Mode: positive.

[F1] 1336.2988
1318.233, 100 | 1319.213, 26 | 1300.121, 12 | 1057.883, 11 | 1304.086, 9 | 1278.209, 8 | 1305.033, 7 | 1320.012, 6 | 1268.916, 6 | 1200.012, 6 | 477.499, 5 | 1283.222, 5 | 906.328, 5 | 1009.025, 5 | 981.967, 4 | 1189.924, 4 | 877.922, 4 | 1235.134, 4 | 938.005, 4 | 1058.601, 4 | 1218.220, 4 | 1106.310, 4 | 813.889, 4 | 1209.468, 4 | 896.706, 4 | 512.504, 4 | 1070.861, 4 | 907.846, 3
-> Tentative composition C84H171N2O8+. This ion alone may not settle the call. Some main peaks are unassigned, so the spectrum may be mixed. RT = 25.1 min

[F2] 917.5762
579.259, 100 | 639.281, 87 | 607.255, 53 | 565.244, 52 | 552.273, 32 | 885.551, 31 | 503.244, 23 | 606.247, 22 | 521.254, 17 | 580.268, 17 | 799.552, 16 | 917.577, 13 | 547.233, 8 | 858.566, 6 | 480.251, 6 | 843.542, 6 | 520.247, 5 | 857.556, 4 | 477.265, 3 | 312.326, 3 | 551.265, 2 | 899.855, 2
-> Tentative composition C56H77N4O7+. (p = 0.54). RT = 24.7 min.
Structure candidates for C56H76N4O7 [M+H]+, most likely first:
  C=Cc1c(C)c2cc3nc(c4c5nc(cc6[nH]c(cc1[nH]2)c(C)c6CC)C(C)=C5C(=O)OC4(OC)C(=O)OC)C(CCC(=O)OCC=C(C)CCCC(C)CCCC(C)CCCC(C)C)C3C, p=0.27
  C=Cc1c2[nH]c(c1C)C=C1N=C(C(=C(O)C(=O)OC)C3=NC(=CC4=NC(=C2)C(C)=C4CC)C(C)=C3C(=O)OC)C(CCC(=O)OCC=C(C)CCCC(C)CCCC(C)CCCC(C)C)C1C, p=0.04
  not listed, p=0.69
Annotated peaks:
  m/z 917.577 C56H77N4O7+ precursor
  m/z 885.551 C55H73N4O6+ loss of CH4O
  m/z 843.542 C53H71N4O5+ loss of C3H6O2
  m/z 639.281 C36H39N4O7+
  m/z 607.255 C35H35N4O6+
  m/z 606.247 C37H36NO7+
  m/z 580.268 C36H38NO6+
  m/z 579.259 C34H35N4O5+
  m/z 565.244 C33H33N4O5+
  m/z 552.273 C35H38NO5+
  m/z 547.233 C33H31N4O4+
  m/z 520.247 C34H34NO4+
  m/z 480.251 C32H34NO3+

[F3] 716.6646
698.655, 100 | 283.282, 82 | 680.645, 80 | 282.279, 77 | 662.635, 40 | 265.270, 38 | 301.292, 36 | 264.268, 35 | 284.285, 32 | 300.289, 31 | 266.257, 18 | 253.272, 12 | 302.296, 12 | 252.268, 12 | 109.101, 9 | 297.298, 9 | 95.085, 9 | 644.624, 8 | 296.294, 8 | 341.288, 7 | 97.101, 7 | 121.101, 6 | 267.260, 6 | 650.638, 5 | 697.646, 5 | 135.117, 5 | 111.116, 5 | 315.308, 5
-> Tentative composition C43H88NO6+. What was isolated is the M+2 isotope of that ion. RT = 24.6 min

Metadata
Source given for the study: soil microbial community
Mass spectrometer: LTQ Orbitrap Velos Pro
Study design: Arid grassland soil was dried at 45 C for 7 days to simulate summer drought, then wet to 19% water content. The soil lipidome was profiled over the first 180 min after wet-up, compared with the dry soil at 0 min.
Run details: time: 0 min after wet-up; method: LC-MS/MS positive mode, reversed-phase lipidomics; treatment: dry soil, no rewetting; material: arid grassland soil
Data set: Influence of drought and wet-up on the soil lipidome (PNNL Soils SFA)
